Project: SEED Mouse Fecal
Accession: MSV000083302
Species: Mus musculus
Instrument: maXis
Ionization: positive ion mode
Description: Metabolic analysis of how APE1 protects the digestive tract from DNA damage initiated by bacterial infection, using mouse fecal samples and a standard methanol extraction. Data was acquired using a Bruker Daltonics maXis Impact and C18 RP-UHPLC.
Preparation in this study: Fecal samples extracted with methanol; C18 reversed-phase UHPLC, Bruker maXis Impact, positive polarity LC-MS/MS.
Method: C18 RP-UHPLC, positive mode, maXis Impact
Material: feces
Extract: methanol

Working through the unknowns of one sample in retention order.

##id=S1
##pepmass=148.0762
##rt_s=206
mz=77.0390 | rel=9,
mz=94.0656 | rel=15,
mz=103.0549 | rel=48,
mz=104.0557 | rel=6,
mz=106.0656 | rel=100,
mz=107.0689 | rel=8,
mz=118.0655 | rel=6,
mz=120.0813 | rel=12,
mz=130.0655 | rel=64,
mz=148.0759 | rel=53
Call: [M+H]+ of C9H9NO, probably O=C1CCc2ccccc2N1. Confidence 0.73.
Peak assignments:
  148.0759 precursor
  130.0655 C9H8N+ (H2O lost)
  120.0813 C8H10N+ (CO lost)
  118.0655 C8H8N+ (CH2O lost)
  106.0656 C7H8N+ (C2H2O lost)
  103.0549 C8H7+ (CH3NO lost)
  94.0656 C6H8N+ (C3H2O lost)
  77.0390 C6H5+ phenyl
Structure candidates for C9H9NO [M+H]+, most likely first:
  O=C1CCc2ccccc2N1, p=73%
  1,4-dihydroquinolin-3-ol, OC1=CNc2ccccc2C1, p=5%
  other, p=22%

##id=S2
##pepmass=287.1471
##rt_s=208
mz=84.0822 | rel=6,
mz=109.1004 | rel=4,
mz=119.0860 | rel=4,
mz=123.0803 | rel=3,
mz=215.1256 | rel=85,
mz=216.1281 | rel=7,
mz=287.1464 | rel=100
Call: Best ion formula, uncertain: C12H24NaO6+. This scan alone may not settle the call. Confidence 0.88.
Peak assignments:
  287.1464 precursor
  215.1256 C9H20NaO4+ (C3H4O2 lost)
  123.0803 C8H11O+ (C4H13NaO5 lost)
  119.0860 C9H11+ (C3H13NaO6 lost)

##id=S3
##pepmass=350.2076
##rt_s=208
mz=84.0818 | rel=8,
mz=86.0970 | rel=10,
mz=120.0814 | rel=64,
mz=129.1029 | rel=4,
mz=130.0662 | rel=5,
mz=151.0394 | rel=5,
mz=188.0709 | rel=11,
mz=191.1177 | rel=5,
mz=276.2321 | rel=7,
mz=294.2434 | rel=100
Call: C18H28N3O4+; most likely C18H27N3O4 as [M+H]+. No structure assigned. Some main peaks are unassigned, so the spectrum may be mixed.
